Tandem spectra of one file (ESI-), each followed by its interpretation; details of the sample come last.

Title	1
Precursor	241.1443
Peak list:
(85.977, 2); (93.033, 4); (96.080, 2); (150.031, 3); (167.070, 5) <C9H11O3- loss of C4H10O>; (173.117, 2); (179.143, 2); (197.060, 5); (197.117, 2); (197.154, 62) <C12H21O2- loss of CO2>;
(199.133, 5) <C11H19O3- loss of C2H2O>; (225.025, 3); (241.144, 100) <precursor>
$$$$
Tentative composition C13H21O4-. Confidence 0.77. The spectrum may be mixed. Observed at 1.1 min. CE 21.5.

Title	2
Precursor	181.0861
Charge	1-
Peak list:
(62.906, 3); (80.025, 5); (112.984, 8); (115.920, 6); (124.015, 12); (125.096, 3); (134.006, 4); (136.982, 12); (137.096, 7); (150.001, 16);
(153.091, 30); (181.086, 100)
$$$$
Mass differences fit CO to 153.091, CO2 to 137.096. Observed at 1.1 min. CE 21.5.

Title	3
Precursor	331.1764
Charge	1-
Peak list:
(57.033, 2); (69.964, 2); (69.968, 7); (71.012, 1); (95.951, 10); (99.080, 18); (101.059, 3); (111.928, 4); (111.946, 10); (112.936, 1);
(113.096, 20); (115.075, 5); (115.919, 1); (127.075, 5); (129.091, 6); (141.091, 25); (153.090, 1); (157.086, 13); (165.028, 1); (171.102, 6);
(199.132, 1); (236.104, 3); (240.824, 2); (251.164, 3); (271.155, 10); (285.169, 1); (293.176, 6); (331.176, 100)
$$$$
Tentative composition C16H27O7-. Another ion of the same compound would help confirm this. Observed at 1.1 min. CE 21.5.

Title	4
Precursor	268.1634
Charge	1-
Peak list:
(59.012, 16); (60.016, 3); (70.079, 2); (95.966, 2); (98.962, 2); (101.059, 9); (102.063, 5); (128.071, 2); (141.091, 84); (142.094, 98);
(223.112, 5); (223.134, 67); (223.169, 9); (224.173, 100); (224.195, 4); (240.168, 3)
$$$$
Ion formula C15H23O4-; adduct and structure open. The selected precursor is its M+1 isotope peak. Observed at 1.1 min. CE 21.5.

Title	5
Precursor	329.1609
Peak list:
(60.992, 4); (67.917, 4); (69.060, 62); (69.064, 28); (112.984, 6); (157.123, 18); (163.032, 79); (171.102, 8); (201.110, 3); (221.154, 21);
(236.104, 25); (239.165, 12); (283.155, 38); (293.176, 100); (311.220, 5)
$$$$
Tentative composition C16H25O7-. The spectrum may be mixed. Observed at 1.1 min. CE 21.5.

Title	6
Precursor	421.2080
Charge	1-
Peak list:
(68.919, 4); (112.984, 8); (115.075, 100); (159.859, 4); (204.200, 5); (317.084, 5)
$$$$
Tentative composition C19H33O10-. Observed at 1.1 min. CE 21.5.

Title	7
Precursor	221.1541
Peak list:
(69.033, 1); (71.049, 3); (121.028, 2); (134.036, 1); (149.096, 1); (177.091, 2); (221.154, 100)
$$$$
Tentative composition C14H21O2-. This scan alone may not settle the call. The spectrum may be mixed. Observed at 1.1 min. CE 21.5.

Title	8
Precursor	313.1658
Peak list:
(70.075, 23); (70.080, 28); (75.007, 18); (79.956, 12); (97.037, 5); (101.059, 10); (112.984, 6); (129.054, 6); (143.900, 23); (163.033, 5);
(223.170, 73) <C14H23O2- loss of C2H2O4>; (253.051, 13); (267.103, 5); (267.160, 100) <C15H23O4- loss of CH2O2>; (274.156, 6); (295.190, 12); (295.219, 19)
$$$$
Tentative composition C16H25O6-. Confidence 0.77. Observed at 1.1 min. CE 21.5.

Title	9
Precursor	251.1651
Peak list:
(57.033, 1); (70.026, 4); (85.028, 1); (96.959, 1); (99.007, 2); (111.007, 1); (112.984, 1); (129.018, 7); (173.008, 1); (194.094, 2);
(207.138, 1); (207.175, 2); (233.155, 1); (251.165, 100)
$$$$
Ion formula C15H23O3-; adduct and structure open. The spectrum may be mixed. Observed at 1.1 min. CE 21.5.

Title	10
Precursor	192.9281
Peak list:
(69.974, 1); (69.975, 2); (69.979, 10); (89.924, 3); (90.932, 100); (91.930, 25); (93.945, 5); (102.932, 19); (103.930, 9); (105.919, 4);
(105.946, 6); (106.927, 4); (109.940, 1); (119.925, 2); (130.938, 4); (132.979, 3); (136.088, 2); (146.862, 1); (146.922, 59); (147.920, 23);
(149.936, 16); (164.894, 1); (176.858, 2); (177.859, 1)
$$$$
Reads as inorganic or metal-containing ion. Confidence 0.80. Observed at 1.2 min. CE 21.5.

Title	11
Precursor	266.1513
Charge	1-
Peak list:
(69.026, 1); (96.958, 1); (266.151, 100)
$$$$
Ion formula C12H25O4S-; adduct and structure open. The selected precursor is its M+1 isotope peak. Observed at 1.2 min. CE 21.5.

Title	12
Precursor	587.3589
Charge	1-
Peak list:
(69.103, 8); (71.012, 2); (220.145, 2); (221.154, 17) <C14H21O2->; (236.105, 34) <C13H16O4-•>; (265.147, 2); (293.176, 100) <C17H25O4->
$$$$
Tentative composition C34H51O8-. Confidence 0.77. Observed at 1.2 min. CE 21.5.

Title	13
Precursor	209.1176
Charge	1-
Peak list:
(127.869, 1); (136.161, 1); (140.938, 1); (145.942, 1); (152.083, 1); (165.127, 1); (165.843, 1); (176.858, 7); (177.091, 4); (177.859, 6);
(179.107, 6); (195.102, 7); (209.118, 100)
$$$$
Tentative composition C12H17O3-. This scan alone may not settle the call. Observed at 1.2 min. CE 21.5.

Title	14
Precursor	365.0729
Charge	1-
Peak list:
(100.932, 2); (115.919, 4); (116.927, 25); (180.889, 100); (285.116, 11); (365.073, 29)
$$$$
Reads as inorganic or metal-containing ion. Confidence 0.80. Observed at 1.2 min. CE 21.5.

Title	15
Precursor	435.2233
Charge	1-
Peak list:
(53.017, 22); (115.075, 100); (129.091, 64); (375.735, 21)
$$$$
Tentative composition C20H35O10-. Some main peaks are unassigned, so the spectrum may be mixed. Observed at 1.2 min. CE 21.5.

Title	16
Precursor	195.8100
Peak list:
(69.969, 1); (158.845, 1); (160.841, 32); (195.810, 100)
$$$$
Reads as inorganic or metal-containing ion. This scan alone may not settle the call. Confidence 0.78. Observed at 1.2 min. CE 21.5.

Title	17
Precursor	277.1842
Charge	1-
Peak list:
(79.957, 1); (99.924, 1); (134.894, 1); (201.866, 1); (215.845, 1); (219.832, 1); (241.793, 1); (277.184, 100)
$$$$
Tentative composition C14H29O3S-. This scan alone may not settle the call. Observed at 1.2 min. CE 21.5.

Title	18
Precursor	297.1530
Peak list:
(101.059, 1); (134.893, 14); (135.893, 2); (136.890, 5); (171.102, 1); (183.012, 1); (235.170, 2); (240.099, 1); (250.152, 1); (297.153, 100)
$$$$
Ion formula C16H25O3S-; adduct and structure open. This scan alone may not settle the call. Observed at 1.2 min. CE 21.5.

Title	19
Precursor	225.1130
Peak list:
(99.924, 7); (178.833, 2); (179.107, 100) <C11H15O2- loss of CH2O2>; (181.159, 4); (225.112, 1) <precursor>
$$$$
Tentative composition C12H17O4-. Confidence 0.55. Observed at 1.2 min. CE 21.5.

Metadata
Source: Solanum lycopersicum
Acquired on: Thermo Q Exactive Plus Orbitrap
Study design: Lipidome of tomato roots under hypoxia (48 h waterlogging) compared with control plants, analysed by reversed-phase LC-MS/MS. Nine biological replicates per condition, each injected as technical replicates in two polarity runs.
Treatment: hypoxia (48 h waterlogging)
Extract: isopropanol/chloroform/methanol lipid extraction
Material: roots
Method: C30 reversed phase, negative mode
Strain: Moneymaker
Project: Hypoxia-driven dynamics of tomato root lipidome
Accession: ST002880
